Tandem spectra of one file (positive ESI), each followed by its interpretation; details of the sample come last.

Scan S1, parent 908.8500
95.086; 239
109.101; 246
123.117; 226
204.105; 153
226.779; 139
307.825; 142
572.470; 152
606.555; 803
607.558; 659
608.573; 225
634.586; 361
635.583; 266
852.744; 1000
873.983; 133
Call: By mass alone: 123.117 C9H15+, 109.101 C8H13+, 95.086 C7H11+. Elutes at 72.7 min.

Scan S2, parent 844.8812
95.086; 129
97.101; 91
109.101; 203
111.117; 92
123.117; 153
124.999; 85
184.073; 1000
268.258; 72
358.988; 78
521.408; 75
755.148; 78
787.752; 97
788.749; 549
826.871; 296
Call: Precursor loses H2O to 826.871. By mass alone: 123.117 C9H15+, 111.117 C8H15+, 109.101 C8H13+, 97.101 C7H13+, 95.086 C7H11+. Elutes at 72.3 min.

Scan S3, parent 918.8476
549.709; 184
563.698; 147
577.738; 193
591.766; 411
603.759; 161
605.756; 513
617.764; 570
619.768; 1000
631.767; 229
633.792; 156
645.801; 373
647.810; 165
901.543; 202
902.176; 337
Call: Ion formula probably C58H112NO6+. Elutes at 72.5 min.

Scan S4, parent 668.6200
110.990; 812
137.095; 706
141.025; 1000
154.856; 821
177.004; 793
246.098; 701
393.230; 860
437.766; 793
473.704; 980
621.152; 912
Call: Ion formula probably C41H82NO5+. A better scan would help confirm this. Elutes at 72.7 min.

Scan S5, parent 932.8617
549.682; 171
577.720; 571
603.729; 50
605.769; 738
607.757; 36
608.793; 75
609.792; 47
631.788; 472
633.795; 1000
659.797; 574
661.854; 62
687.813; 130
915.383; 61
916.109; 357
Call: Ion formula probably C59H114NO6+. Elutes at 72.7 min.

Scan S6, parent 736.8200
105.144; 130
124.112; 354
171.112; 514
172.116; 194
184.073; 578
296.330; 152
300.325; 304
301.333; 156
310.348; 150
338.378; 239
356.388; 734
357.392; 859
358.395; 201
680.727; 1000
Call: By mass alone: 124.112 C8H14N+. Elutes at 72.3 min.

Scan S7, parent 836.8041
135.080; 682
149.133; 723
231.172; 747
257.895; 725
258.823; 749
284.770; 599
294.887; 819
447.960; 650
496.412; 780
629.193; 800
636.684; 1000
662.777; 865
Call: Ion formula probably C53H106NO5+. Elutes at 72.5 min.

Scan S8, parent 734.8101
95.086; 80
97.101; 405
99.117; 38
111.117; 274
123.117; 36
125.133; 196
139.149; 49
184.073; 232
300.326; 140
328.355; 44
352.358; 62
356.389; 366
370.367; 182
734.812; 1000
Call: By mass alone: 139.149 C10H19+, 125.133 C9H17+, 123.117 C9H15+, 111.117 C8H15+, 99.117 C7H15+, 97.101 C7H13+, 95.086 C7H11+. Formula candidates: C50H104NO+, score 0.44. Elutes at 72.5 min.

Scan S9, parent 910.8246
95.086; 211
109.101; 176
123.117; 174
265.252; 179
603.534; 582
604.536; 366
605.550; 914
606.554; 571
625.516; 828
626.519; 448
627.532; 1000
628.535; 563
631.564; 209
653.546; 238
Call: By mass alone: 123.117 C9H15+, 109.101 C8H13+, 95.086 C7H11+. Elutes at 72.3 min.

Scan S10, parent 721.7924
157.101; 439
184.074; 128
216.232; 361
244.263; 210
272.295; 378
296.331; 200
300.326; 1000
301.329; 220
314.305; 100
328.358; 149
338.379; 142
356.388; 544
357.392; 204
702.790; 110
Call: By mass alone: 157.101 C12H13+. Elutes at 72.0 min.

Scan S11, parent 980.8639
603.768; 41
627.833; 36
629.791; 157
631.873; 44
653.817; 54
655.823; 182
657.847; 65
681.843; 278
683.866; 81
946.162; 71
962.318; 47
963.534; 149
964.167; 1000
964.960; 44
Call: Ion formula probably C63H114NO6+. Much of the strong signal is not assigned to this ion. Elutes at 71.9 min.

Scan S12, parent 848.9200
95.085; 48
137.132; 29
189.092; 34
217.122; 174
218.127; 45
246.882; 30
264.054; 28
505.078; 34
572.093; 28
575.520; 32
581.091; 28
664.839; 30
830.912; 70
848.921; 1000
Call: Precursor loses H2O to 830.912. By mass alone: 95.085 C7H11+. Elutes at 72.4 min.

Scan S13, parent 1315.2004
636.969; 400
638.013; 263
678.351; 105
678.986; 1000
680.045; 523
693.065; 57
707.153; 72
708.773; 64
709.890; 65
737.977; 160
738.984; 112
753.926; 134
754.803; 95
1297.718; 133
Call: Ion formula probably C90H156NO4+. Another ion of the same compound would help confirm this. Much of the strong signal is not assigned to this ion. Elutes at 72.7 min.

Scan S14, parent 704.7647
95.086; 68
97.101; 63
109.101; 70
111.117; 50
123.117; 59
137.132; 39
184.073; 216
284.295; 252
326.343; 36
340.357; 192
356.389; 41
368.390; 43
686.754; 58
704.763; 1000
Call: Precursor loses H2O to 686.754. By mass alone: 137.132 C10H17+, 123.117 C9H15+, 111.117 C8H15+, 109.101 C8H13+, 97.101 C7H13+, 95.086 C7H11+. Elutes at 72.0 min.

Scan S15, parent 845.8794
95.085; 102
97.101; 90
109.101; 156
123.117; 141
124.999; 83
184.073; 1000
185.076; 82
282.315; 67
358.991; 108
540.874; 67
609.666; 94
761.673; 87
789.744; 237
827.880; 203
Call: By mass alone: 123.117 C9H15+, 109.101 C8H13+, 97.101 C7H13+, 95.085 C7H11+. Elutes at 71.9 min.

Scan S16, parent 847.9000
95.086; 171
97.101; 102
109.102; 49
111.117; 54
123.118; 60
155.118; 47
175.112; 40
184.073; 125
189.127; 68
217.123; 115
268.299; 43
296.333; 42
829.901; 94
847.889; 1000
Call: By mass alone: 123.118 C9H15+, 111.117 C8H15+, 109.102 C8H13+, 97.101 C7H13+, 95.086 C7H11+. Elutes at 72.7 min.

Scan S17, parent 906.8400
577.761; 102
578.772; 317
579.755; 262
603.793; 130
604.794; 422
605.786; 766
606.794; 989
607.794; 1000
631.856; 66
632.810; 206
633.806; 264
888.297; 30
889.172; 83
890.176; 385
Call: Ion formula probably C57H112NO6+. A better scan would help confirm this. Elutes at 72.1 min.

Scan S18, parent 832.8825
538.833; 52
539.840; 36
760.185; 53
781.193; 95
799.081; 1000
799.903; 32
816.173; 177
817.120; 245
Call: Ion formula probably C56H114NO2+. A better scan would help confirm this. Much of the strong signal is not assigned to this ion. Elutes at 72.7 min.

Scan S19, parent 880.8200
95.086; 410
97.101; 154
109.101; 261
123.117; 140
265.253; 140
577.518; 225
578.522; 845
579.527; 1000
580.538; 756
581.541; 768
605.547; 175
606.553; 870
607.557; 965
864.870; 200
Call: By mass alone: 123.117 C9H15+, 109.101 C8H13+, 97.101 C7H13+, 95.086 C7H11+. Elutes at 72.1 min.

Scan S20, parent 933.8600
95.086; 367 <C7H11+>
109.101; 447 <C8H13+>
266.256; 174
604.538; 265
605.541; 473 <C38H71NO4+•>
606.544; 481 <C38H72NO4+>
607.555; 343
608.558; 206 <C38H74NO4+>
630.549; 191
631.555; 368 <C40H73NO4+•>
632.566; 663 <C40H74NO4+>
633.572; 1000 <C40H75NO4+•>
634.576; 870 <C40H76NO4+>
877.761; 192
Call: Ion formula probably C58H113N2O6+. Another ion of the same compound would help confirm this. Elutes at 72.2 min.

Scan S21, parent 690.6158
95.086; 351 <C7H11+>
97.101; 658 <C7H13+>
109.101; 463 <C8H13+>
111.117; 337 <C8H15+>
123.117; 327 <C9H15+>
312.329; 270
324.362; 817 <C22H46N+>
325.367; 459
356.389; 785 <C23H50NO+>
366.372; 358 <C24H48NO+>
420.446; 313
648.703; 299
661.740; 1000
672.736; 445
Call: Ion formula probably C47H80NO2+. A better scan would help confirm this. Elutes at 72.4 min.

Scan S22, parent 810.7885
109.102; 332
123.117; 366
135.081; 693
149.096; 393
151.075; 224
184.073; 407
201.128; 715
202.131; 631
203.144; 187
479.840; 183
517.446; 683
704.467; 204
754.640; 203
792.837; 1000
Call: By mass alone: 123.117 C9H15+, 109.102 C8H13+. Elutes at 72.6 min.

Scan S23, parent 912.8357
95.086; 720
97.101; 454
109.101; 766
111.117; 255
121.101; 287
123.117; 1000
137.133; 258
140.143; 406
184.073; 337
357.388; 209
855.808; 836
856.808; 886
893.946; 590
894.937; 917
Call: By mass alone: 140.143 C9H18N+, 137.133 C10H17+, 123.117 C9H15+, 121.101 C9H13+, 111.117 C8H15+, 109.101 C8H13+, 97.101 C7H13+, 95.086 C7H11+. Elutes at 72.5 min.

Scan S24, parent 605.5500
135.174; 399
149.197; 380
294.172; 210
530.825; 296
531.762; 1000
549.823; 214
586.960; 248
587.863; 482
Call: The ion is C39H73O4+. A better scan would help confirm this. Elutes at 72.1 min.

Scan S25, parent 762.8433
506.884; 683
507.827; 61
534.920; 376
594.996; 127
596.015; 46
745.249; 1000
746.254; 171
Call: Ion formula probably C52H108NO+. A better scan would help confirm this. Elutes at 72.1 min.

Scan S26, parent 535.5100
95.086; 120 <C7H11+>
97.101; 469 <C7H13+>
109.101; 103 <C8H13+>
111.117; 300 <C8H15+>
121.101; 62 <C9H13+>
123.117; 90 <C9H15+>
125.132; 82 <C9H17+>
135.117; 63 <C10H15+>
137.133; 54 <C10H17+>
219.212; 45 <C16H27+>
237.221; 103 <C16H29O+>
295.264; 49 <C19H35O2+>
296.330; 52
535.508; 1000 <C35H67O3+ (precursor)>
Call: Ion formula probably C35H67O3+. Elutes at 72.0 min.

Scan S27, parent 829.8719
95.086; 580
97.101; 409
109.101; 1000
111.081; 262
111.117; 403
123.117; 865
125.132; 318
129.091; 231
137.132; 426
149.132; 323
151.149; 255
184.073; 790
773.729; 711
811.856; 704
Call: By mass alone: 149.132 C11H17+, 137.132 C10H17+, 125.132 C9H17+, 123.117 C9H15+, 111.117 C8H15+, 111.081 C7H11O+, 109.101 C8H13+, 97.101 C7H13+, 95.086 C7H11+. Elutes at 72.3 min.

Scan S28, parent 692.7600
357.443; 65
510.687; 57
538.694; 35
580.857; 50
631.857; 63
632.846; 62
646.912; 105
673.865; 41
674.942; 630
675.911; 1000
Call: Likely inorganic or metal-containing ion. Elutes at 72.4 min.

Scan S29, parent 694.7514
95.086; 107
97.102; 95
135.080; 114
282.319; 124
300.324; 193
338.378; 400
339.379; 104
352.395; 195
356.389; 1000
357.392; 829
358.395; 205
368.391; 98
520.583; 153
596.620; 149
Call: By mass alone: 97.102 C7H13+, 95.086 C7H11+. Elutes at 72.3 min.

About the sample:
Source: Homo sapiens
Instrument: LTQ Orbitrap Velos
Method: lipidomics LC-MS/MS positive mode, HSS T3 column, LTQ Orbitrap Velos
Treatment: icMERS-CoV infection
Time: 12 h
Material: primary human airway epithelial cells
Data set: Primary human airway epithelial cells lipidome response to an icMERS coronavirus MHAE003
